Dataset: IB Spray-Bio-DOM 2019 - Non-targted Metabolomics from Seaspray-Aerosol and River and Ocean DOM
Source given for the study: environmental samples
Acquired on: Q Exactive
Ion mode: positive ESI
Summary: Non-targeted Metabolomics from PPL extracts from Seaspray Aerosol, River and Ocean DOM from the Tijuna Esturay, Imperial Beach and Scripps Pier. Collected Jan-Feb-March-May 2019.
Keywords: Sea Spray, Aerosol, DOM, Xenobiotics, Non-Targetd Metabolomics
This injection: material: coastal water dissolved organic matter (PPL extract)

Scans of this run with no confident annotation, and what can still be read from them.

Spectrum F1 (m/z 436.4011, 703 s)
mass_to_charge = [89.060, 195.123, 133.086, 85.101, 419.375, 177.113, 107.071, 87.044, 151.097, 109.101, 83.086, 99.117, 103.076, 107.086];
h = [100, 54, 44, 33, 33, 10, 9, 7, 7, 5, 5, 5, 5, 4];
label = ["", "C8H19O5+", "", "C6H13+", "C24H51O5+", "", "C4H11O3+", "C4H7O2+", "C6H15O4+", "C8H13+", "C6H11+", "C7H15+", "C5H11O2+", ""]
Annotation?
Likely 2-[2-[2-(2-hexadecoxyethoxy)ethoxy]ethoxy]ethanol, CCCCCCCCCCCCCCCCOCCOCCOCCOCCO or a close isomer (C24H50O5, [M+NH4]+). (p = 0.71).
Chance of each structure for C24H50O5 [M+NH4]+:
  2-[2-[2-(2-hexadecoxyethoxy)ethoxy]ethoxy]ethanol, CCCCCCCCCCCCCCCCOCCOCCOCCOCCO, p=71%
  other, p=29%

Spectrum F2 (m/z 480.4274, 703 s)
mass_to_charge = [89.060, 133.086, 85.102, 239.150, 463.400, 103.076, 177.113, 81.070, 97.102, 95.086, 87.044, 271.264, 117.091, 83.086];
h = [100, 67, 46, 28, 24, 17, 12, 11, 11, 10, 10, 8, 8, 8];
label = ["", "", "C6H13+", "C10H23O6+", "C26H55O6+", "C5H11O2+", "", "C6H9+", "C7H13+", "C7H11+", "C4H7O2+", "", "C6H13O2+", "C6H11+"]
Best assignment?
Tentatively 2-[2-[2-[2-(2-hexadecoxyethoxy)ethoxy]ethoxy]ethoxy]ethanol, CCCCCCCCCCCCCCCCOCCOCCOCCOCCOCCO or a related isomer (C26H54O6, [M+NH4]+). (p = 0.52).
Chance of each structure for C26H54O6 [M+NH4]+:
  2-[2-[2-[2-(2-hexadecoxyethoxy)ethoxy]ethoxy]ethoxy]ethanol, CCCCCCCCCCCCCCCCOCCOCCOCCOCCOCCO, p=34%
  other, p=66%

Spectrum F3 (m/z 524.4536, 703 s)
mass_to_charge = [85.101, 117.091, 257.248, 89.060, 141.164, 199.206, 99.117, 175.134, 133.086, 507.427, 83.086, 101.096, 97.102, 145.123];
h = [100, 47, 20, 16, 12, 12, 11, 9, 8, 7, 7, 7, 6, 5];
label = ["C6H13+", "C6H13O2+", "C16H33O2+", "", "C10H21+", "C13H27O+", "C7H15+", "C9H19O3+", "", "C28H59O7+", "C6H11+", "C6H13O+", "C7H13+", "C8H17O2+"]
What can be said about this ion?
Tentatively CCCCCCCCCCCCCCCCOCCOCCOCCOCCOCCOCCO or a related isomer (C28H58O7, [M+NH4]+). (p = 0.51).
Chance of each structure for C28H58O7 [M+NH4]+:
  CCCCCCCCCCOCC(C)OCC(C)OCC(C)OCC(C)OCC(C)OCC(C)O (in silico), p=11%
  CCCCCCCCCCCCCCCCOCCOCCOCCOCCOCCOCCO, p=5%
  CCCCCCCCCCCCCOCC(C)OCC(C)OCC(C)OCCOCCOCCO, p=4%
  other, p=80%

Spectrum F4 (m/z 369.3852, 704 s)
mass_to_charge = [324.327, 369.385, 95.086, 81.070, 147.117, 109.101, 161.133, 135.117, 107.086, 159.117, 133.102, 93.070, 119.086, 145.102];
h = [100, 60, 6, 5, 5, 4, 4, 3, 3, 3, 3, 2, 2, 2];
label = ["C21H42NO+", "precursor", "C7H11+", "C6H9+", "C11H15+", "C8H13+", "", "", "", "", "", "", "", ""]
Identity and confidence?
Likely Stearamidopropyl dimethylamine, CCCCCCCCCCCCCCCCCC(=O)NCCCN(C)C or a close isomer (C23H48N2O, [M+H]+). (p = 0.73).
Chance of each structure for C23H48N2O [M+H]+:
  Stearamidopropyl dimethylamine, CCCCCCCCCCCCCCCCCC(=O)NCCCN(C)C, p=73%
  N-[3-(dimethylamino)propyl]-16-methylheptadecanamide, CC(C)CCCCCCCCCCCCCCC(=O)NCCCN(C)C, p=3%
  other, p=24%

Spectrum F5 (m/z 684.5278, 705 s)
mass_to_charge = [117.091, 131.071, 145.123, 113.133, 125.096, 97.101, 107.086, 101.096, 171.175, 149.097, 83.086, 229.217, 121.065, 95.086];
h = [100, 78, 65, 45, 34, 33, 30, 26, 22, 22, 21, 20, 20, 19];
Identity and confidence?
By mass alone: 171.175 C11H23O+, 149.097 C10H13O+, 145.123 C8H17O2+, 131.071 C6H11O3+, 125.096 C8H13O+, 121.065 C8H9O+, 117.091 C6H13O2+, 113.133 C8H17+, 107.086 C8H11+, 101.096 C6H13O+, 97.101 C7H13+, 95.086 C7H11+, 83.086 C6H11+. No formula scored well. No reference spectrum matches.

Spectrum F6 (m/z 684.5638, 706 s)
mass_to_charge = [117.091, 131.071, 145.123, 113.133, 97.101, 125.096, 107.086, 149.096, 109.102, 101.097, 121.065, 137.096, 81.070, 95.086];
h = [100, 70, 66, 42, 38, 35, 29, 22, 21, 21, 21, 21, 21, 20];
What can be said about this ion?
By mass alone: 149.096 C10H13O+, 145.123 C8H17O2+, 137.096 C9H13O+, 131.071 C6H11O3+, 125.096 C8H13O+, 121.065 C8H9O+, 117.091 C6H13O2+, 113.133 C8H17+, 109.102 C8H13+, 107.086 C8H11+, 101.097 C6H13O+, 97.101 C7H13+, 95.086 C7H11+, 81.070 C6H9+. No formula scored well. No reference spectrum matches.

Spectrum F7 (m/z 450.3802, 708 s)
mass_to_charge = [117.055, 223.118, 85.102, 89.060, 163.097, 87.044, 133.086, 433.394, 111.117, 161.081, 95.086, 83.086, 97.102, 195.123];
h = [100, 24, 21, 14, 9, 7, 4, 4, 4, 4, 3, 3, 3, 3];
label = ["C5H9O3+", "C9H19O6+", "C6H13+", "", "C7H15O4+", "C4H7O2+", "", "", "C8H15+", "", "", "", "", ""]
Identity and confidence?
Tentatively methyl 2-[2-[2-(2-pentadecoxyethoxy)ethoxy]ethoxy]acetate, CCCCCCCCCCCCCCCOCCOCCOCCOCC(=O)OC or a related isomer (C24H48O6, [M+NH4]+). This scan alone may not settle the call. (p = 0.65).
Chance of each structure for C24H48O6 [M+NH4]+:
  methyl 2-[2-[2-(2-pentadecoxyethoxy)ethoxy]ethoxy]acetate, CCCCCCCCCCCCCCCOCCOCCOCCOCC(=O)OC, p=65%
  other, p=35%

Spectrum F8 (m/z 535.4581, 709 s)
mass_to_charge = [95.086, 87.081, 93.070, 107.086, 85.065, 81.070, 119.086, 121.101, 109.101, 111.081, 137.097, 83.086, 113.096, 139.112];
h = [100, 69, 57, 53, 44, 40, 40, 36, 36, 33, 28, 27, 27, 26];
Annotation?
Formula candidates: C30H63O7+ (score 0.69, explains 100%). The first would be C30H62O7 as [M+H]+. Assuming C30H63O7+: peaks explained: 139.112 C9H15O+, 137.097 C9H13O+, 121.101 C9H13+, 119.086 C9H11+, 113.096 C7H13O+, 111.081 C7H11O+, 109.101 C8H13+, 107.086 C8H11+, 95.086 C7H11+, 93.070 C7H9+, 87.081 C5H11O+, 85.065 C5H9O+, 83.086 C6H11+, 81.070 C6H9+. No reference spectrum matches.

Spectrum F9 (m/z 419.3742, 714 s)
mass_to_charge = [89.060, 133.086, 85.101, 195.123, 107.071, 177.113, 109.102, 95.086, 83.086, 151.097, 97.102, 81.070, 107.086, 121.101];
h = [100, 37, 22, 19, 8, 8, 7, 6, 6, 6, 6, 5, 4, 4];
label = ["", "", "C6H13+", "C8H19O5+", "C4H11O3+", "", "C8H13+", "C7H11+", "C6H11+", "C6H15O4+", "C7H13+", "C6H9+", "C8H11+", "C9H13+"]
Annotation?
Likely 2-[2-[2-(2-hexadecoxyethoxy)ethoxy]ethoxy]ethanol, CCCCCCCCCCCCCCCCOCCOCCOCCOCCO or a close isomer (C24H50O5, [M+H]+). (p = 0.74).
Chance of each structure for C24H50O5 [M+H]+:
  2-[2-[2-(2-hexadecoxyethoxy)ethoxy]ethoxy]ethanol, CCCCCCCCCCCCCCCCOCCOCCOCCOCCO, p=74%
  other, p=26%

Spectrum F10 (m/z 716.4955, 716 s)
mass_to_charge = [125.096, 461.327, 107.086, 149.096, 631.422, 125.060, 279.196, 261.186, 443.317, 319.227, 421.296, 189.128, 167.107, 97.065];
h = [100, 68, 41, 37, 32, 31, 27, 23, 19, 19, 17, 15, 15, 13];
label = ["C8H13O+", "", "C8H11+", "C10H13O+", "C37H59O8+", "C7H9O2+", "C17H27O3+", "C17H25O2+", "", "C20H31O3+", "C25H41O5+", "C13H17O+", "C10H15O2+", "C6H9O+"]
What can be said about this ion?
Tentatively CCC1(C2OC(C3OC(CO)(OC)C(C)CC3C)CC2C)CCC(C2(C)CCC3(CC(O)C(C)C(C(C)C(OC)C(C)C(=O)OC)O3)O2)O1 or a related isomer (C38H66O11, [M+NH4]+). (p = 0.52).
Chance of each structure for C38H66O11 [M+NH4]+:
  CCC1(C2OC(C3OC(CO)(OC)C(C)CC3C)CC2C)CCC(C2(C)CCC3(CC(O)C(C)C(C(C)C(OC)C(C)C(=O)OC)O3)O2)O1, p=12%
  CCOC(=O)C(C)C(OC)C(C)C1OC2(CCC(C)(C3CCC(CC)(C4OC(C5OC(O)(CO)C(C)CC5C)CC4C)O3)O2)CC(O)C1C (in silico), p=3%
  other, p=85%

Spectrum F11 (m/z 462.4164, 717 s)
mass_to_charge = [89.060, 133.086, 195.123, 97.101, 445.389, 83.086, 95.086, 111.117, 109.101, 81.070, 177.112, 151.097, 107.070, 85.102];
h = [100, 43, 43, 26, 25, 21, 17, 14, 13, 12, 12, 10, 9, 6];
label = ["", "", "C8H19O5+", "C7H13+", "C26H53O5+", "C6H11+", "C7H11+", "C8H15+", "C8H13+", "C6H9+", "", "C6H15O4+", "C4H11O3+", "C6H13+"]
What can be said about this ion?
Tentatively 2-[2-[2-(2-octadec-9-enoxyethoxy)ethoxy]ethoxy]ethanol, CCCCCCCCC=CCCCCCCCCOCCOCCOCCOCCO or a related isomer (C26H52O5, [M+NH4]+). (p = 0.62).
Chance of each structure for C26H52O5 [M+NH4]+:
  2-[2-[2-(2-octadec-9-enoxyethoxy)ethoxy]ethoxy]ethanol, CCCCCCCCC=CCCCCCCCCOCCOCCOCCOCCO, p=62%
  other, p=38%

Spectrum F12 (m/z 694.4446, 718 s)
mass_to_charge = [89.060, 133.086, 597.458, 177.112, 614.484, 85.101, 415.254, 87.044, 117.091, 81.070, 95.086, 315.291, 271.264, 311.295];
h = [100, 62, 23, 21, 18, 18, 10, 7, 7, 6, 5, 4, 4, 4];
label = ["C4H9O2+", "", "C31H65O10+", "C8H17O4+", "", "C6H13+", "C18H39O10+", "C4H7O2+", "C6H13O2+", "C6H9+", "C7H11+", "", "C17H35O2+", "C20H39O2+"]
Best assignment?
Tentatively CCCCCCCCCCCCCOCCOCCOCCOCCOCCOCCOCCOCCOCCOS(=O)(=O)O or a related isomer (C31H64O13S, [M+NH4]+). (p = 0.50).
Chance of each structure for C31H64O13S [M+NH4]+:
  CCCCCCCCCCCCCOCCOCCOCCOCCOCCOCCOCCOCCOCCOS(=O)(=O)O, p=35%
  other, p=65%

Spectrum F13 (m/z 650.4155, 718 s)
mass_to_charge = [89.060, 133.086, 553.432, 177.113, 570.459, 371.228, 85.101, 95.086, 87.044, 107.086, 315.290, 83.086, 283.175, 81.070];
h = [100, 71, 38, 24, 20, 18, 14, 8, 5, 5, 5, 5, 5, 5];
label = ["C4H9O2+", "", "C29H61O9+", "C8H17O4+", "", "C16H35O9+", "C6H13+", "C7H11+", "C4H7O2+", "C8H11+", "C19H39O3+", "C6H11+", "C12H27O7+", "C6H9+"]
What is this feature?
Tentatively CCCCCCCCCCCCCOCCOCCOCCOCCOCCOCCOCCOCCOS(=O)(=O)O or a related isomer (C29H60O12S, [M+NH4]+). Class: Organic sulfuric acids and derivatives. (p = 0.51).
Chance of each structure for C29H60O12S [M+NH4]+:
  CCCCCCCCCCCCCOCCOCCOCCOCCOCCOCCOCCOCCOS(=O)(=O)O, p=40%
  other, p=60%

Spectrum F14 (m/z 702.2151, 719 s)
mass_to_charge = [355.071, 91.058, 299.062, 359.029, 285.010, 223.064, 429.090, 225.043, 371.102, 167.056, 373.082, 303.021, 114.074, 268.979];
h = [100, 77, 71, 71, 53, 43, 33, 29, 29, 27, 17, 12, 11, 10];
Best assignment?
Reads as siloxane background ion. (p = 0.95)

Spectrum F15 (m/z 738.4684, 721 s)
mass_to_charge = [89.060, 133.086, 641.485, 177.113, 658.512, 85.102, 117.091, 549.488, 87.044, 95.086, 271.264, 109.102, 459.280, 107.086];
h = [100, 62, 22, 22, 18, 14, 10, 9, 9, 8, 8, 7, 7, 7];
label = ["C4H9O2+", "", "C33H69O11+", "C8H17O4+", "", "C6H13+", "C6H13O2+", "", "C4H7O2+", "C7H11+", "C17H35O2+", "C8H13+", "C20H43O11+", "C8H11+"]
What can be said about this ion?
Likely formula C33H68O14S ([M+NH4]+, ion C33H72NO14S+). (p = 0.76).
Chance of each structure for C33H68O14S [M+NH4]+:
  CCCCCCCCCCCCCOCCOCCOCCOCCOCCOCCOCCOCCOCCOCCOS(=O)(=O)O, p=34%
  other, p=66%
